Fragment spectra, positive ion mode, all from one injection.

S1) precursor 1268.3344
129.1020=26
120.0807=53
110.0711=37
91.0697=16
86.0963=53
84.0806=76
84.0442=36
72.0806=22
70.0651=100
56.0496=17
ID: Small ions: 129.1020 C6H13N2O+, 120.0807 C8H10N+, 110.0711 C5H8N3+, 86.0963 C5H12N+, 84.0806 C5H10N+, 84.0442 C4H6NO+, 72.0806 C4H10N+, 70.0651 C4H8N+, 56.0496 C3H6N+. Possible markers: 120.0807 (phenylalanine immonium), 110.0711 (histidine immonium), 86.0963 (leucine or isoleucine immonium). No confident formula. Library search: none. Retention 319 s.

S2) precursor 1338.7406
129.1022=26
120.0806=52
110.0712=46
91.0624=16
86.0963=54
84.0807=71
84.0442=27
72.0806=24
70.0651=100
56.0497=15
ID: Ion formula probably C63H100N15O17+. Retention 321 s.
Peak assignments: 129.1022 C6H13N2O+; 120.0806 C8H10N+; 110.0712 C5H8N3+; 86.0963 C5H12N+; 84.0807 C5H10N+; 84.0442 C4H6NO+; 72.0806 C4H10N+; 70.0651 C4H8N+; 56.0497 C3H6N+

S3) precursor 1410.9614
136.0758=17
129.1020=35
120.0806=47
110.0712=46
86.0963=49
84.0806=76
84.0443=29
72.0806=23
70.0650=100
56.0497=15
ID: Small ions: 136.0758 C8H10NO+, 129.1020 C6H13N2O+, 120.0806 C8H10N+, 110.0712 C5H8N3+, 86.0963 C5H12N+, 84.0806 C5H10N+, 84.0443 C4H6NO+, 72.0806 C4H10N+, 70.0650 C4H8N+, 56.0497 C3H6N+. Possible markers: 136.0758 (tyrosine immonium), 120.0806 (phenylalanine immonium), 110.0712 (histidine immonium). No confident formula. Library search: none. Retention 320 s.

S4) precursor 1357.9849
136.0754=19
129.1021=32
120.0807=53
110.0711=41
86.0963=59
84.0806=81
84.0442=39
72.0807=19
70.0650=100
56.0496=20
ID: Small ions: 136.0754 C8H10NO+, 129.1021 C6H13N2O+, 120.0807 C8H10N+, 110.0711 C5H8N3+, 86.0963 C5H12N+, 84.0806 C5H10N+, 84.0442 C4H6NO+, 72.0807 C4H10N+, 70.0650 C4H8N+, 56.0496 C3H6N+. Possible markers: 136.0754 (tyrosine immonium), 120.0807 (phenylalanine immonium), 110.0711 (histidine immonium). No confident formula. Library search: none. Retention 320 s.

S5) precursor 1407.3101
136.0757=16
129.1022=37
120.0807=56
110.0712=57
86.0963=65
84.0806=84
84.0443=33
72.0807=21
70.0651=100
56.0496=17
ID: Small ions: 136.0757 C8H10NO+, 129.1022 C6H13N2O+, 120.0807 C8H10N+, 110.0712 C5H8N3+, 86.0963 C5H12N+, 84.0806 C5H10N+, 84.0443 C4H6NO+, 72.0807 C4H10N+, 70.0651 C4H8N+, 56.0496 C3H6N+. Possible markers: 136.0757 (tyrosine immonium), 120.0807 (phenylalanine immonium), 110.0712 (histidine immonium). No confident formula. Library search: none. Retention 323 s.

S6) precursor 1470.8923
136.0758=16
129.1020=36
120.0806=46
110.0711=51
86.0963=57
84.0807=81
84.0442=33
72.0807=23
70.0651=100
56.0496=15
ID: Small ions: 136.0758 C8H10NO+, 129.1020 C6H13N2O+, 120.0806 C8H10N+, 110.0711 C5H8N3+, 86.0963 C5H12N+, 84.0807 C5H10N+, 84.0442 C4H6NO+, 72.0807 C4H10N+, 70.0651 C4H8N+, 56.0496 C3H6N+. Possible markers: 136.0758 (tyrosine immonium), 120.0806 (phenylalanine immonium), 110.0711 (histidine immonium). No confident formula. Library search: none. Retention 320 s.

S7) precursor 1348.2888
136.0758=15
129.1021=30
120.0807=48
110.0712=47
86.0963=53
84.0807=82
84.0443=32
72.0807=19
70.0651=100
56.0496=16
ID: Small ions: 136.0758 C8H10NO+, 129.1021 C6H13N2O+, 120.0807 C8H10N+, 110.0712 C5H8N3+, 86.0963 C5H12N+, 84.0807 C5H10N+, 84.0443 C4H6NO+, 72.0807 C4H10N+, 70.0651 C4H8N+, 56.0496 C3H6N+. Possible markers: 136.0758 (tyrosine immonium), 120.0807 (phenylalanine immonium), 110.0712 (histidine immonium). No confident formula. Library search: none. Retention 321 s.

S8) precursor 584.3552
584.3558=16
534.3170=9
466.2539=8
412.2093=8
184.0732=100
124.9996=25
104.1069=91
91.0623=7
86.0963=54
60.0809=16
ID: Tentative formulas, best first: C32H51NNaO7+ 0.65. The first would be C32H51NO7 as [M+Na]+. Under C32H51NNaO7+: fragment formulas: 412.2093 C22H31NNaO5+, 104.1069 C5H14NO+, 86.0963 C5H12N+, 60.0809 C3H10N+. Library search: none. Retention 320 s.

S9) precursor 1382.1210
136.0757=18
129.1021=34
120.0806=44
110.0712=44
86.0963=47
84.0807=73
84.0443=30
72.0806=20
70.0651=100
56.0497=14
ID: Small ions: 136.0757 C8H10NO+, 129.1021 C6H13N2O+, 120.0806 C8H10N+, 110.0712 C5H8N3+, 86.0963 C5H12N+, 84.0807 C5H10N+, 84.0443 C4H6NO+, 72.0806 C4H10N+, 70.0651 C4H8N+, 56.0497 C3H6N+. Possible markers: 136.0757 (tyrosine immonium), 120.0806 (phenylalanine immonium), 110.0712 (histidine immonium). No confident formula. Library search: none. Retention 321 s.

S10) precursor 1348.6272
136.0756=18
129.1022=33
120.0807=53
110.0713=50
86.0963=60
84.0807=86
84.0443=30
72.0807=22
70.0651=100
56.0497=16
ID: Small ions: 136.0756 C8H10NO+, 129.1022 C6H13N2O+, 120.0807 C8H10N+, 110.0713 C5H8N3+, 86.0963 C5H12N+, 84.0807 C5H10N+, 84.0443 C4H6NO+, 72.0807 C4H10N+, 70.0651 C4H8N+, 56.0497 C3H6N+. Possible markers: 136.0756 (tyrosine immonium), 120.0807 (phenylalanine immonium), 110.0713 (histidine immonium). No confident formula. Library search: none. Retention 322 s.

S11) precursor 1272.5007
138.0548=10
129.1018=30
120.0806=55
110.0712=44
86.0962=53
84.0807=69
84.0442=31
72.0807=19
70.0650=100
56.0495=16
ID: Small ions: 138.0548 C7H8NO2+, 129.1018 C6H13N2O+, 120.0806 C8H10N+, 110.0712 C5H8N3+, 86.0962 C5H12N+, 84.0807 C5H10N+, 84.0442 C4H6NO+, 72.0807 C4H10N+, 70.0650 C4H8N+, 56.0495 C3H6N+. Possible markers: 120.0806 (phenylalanine immonium), 110.0712 (histidine immonium), 86.0962 (leucine or isoleucine immonium). No confident formula. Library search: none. Retention 320 s.

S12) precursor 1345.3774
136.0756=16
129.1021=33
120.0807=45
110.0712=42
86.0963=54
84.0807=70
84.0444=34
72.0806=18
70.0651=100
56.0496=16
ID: Small ions: 136.0756 C8H10NO+, 129.1021 C6H13N2O+, 120.0807 C8H10N+, 110.0712 C5H8N3+, 86.0963 C5H12N+, 84.0807 C5H10N+, 84.0444 C4H6NO+, 72.0806 C4H10N+, 70.0651 C4H8N+, 56.0496 C3H6N+. Possible markers: 136.0756 (tyrosine immonium), 120.0807 (phenylalanine immonium), 110.0712 (histidine immonium). No confident formula. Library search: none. Retention 322 s.

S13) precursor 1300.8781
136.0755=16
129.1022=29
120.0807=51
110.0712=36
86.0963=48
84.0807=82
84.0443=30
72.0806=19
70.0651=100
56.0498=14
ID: Small ions: 136.0755 C8H10NO+, 129.1022 C6H13N2O+, 120.0807 C8H10N+, 110.0712 C5H8N3+, 86.0963 C5H12N+, 84.0807 C5H10N+, 84.0443 C4H6NO+, 72.0806 C4H10N+, 70.0651 C4H8N+, 56.0498 C3H6N+. Possible markers: 136.0755 (tyrosine immonium), 120.0807 (phenylalanine immonium), 110.0712 (histidine immonium). No confident formula. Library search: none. Retention 322 s.

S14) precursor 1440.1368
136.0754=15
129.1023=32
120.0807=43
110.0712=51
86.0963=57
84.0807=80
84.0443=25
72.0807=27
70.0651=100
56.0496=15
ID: Small ions: 136.0754 C8H10NO+, 129.1023 C6H13N2O+, 120.0807 C8H10N+, 110.0712 C5H8N3+, 86.0963 C5H12N+, 84.0807 C5H10N+, 84.0443 C4H6NO+, 72.0807 C4H10N+, 70.0651 C4H8N+, 56.0496 C3H6N+. Possible markers: 136.0754 (tyrosine immonium), 120.0807 (phenylalanine immonium), 110.0712 (histidine immonium). No confident formula. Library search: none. Retention 323 s.

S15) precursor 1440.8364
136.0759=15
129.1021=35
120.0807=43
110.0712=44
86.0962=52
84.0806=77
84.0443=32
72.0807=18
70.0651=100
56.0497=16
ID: Small ions: 136.0759 C8H10NO+, 129.1021 C6H13N2O+, 120.0807 C8H10N+, 110.0712 C5H8N3+, 86.0962 C5H12N+, 84.0806 C5H10N+, 84.0443 C4H6NO+, 72.0807 C4H10N+, 70.0651 C4H8N+, 56.0497 C3H6N+. Possible markers: 136.0759 (tyrosine immonium), 120.0807 (phenylalanine immonium), 110.0712 (histidine immonium). No confident formula. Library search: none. Retention 319 s.

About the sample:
Sample origin: Mus musculus
MS platform: Q Exactive
Study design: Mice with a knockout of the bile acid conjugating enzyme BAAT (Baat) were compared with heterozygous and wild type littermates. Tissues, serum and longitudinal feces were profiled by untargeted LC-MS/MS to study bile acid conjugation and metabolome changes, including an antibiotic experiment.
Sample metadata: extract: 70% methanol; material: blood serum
Dataset: BAAT knockout mouse metabolome
